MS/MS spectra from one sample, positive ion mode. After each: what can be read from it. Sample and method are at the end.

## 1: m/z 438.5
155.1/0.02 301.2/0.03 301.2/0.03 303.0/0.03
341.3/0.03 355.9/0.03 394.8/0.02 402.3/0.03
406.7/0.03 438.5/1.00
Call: Tentative composition C30H64N+. A better scan would help confirm this. Observed at 637 s.

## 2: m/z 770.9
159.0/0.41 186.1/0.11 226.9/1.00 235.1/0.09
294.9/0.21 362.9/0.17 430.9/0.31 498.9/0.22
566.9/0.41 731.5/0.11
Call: Probably not a sample metabolite as such: salt cluster ion, C11H7O18F6Na10+. A better scan would help confirm this. Confidence 0.80. Observed at 647 s.

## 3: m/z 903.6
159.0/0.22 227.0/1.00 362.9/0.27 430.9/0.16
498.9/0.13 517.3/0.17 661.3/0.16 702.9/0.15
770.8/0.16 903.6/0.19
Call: Tentative composition C55H75N4O7+. A better scan would help confirm this. Observed at 653 s.

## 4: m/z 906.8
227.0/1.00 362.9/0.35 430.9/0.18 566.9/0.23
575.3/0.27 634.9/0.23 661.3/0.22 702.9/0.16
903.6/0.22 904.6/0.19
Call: Probably not a sample metabolite as such: salt cluster ion, C13H13O26Na14+. A better scan would help confirm this. Confidence 0.74. Observed at 655 s.

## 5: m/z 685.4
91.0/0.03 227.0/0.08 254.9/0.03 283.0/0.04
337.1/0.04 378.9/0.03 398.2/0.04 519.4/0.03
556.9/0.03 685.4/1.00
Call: Ion formula C42H63NaO4P+; adduct and structure open. This ion alone may not settle the call. Observed at 659 s.

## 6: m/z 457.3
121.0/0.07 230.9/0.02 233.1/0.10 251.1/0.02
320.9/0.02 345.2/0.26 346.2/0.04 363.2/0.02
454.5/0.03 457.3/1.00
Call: Tentatively Tris(2-ethylhexyl)phosphate, CCCCC(CC)COP(=O)(OCC(CC)CCCC)OCC(CC)CCCC (C24H51O4P, [M+Na]+). A better scan would help confirm this. Confidence 0.54. Observed at 667 s.
Candidates for C24H51O4P [M+Na]+, with the chance of each: 0.54 Tris(2-ethylhexyl)phosphate, CCCCC(CC)COP(=O)(OCC(CC)CCCC)OCC(CC)CCCC; 0.46 other

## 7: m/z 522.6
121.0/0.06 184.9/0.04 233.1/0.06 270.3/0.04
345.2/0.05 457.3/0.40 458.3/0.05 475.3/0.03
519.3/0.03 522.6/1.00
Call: Tentative composition C36H76N+. A better scan would help confirm this. Observed at 668 s.

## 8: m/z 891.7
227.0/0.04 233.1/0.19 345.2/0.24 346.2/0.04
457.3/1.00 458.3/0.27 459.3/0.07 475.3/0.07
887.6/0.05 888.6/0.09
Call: [2M+Na]+ of C24H51O4P; a weak lead is Tris(2-ethylhexyl)phosphate, CCCCC(CC)COP(=O)(OCC(CC)CCCC)OCC(CC)CCCC or something close to it. This ion alone may not settle the call. Confidence 0.61. Observed at 669 s.

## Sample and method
Organism or sample type: Cyanobacteria
Mass spectrometer: maXis
Preparation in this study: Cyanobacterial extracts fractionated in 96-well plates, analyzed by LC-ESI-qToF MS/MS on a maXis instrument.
Sample metadata: method: LC-ESI-qToF MS/MS, maXis
Dataset: Cyanobacteria
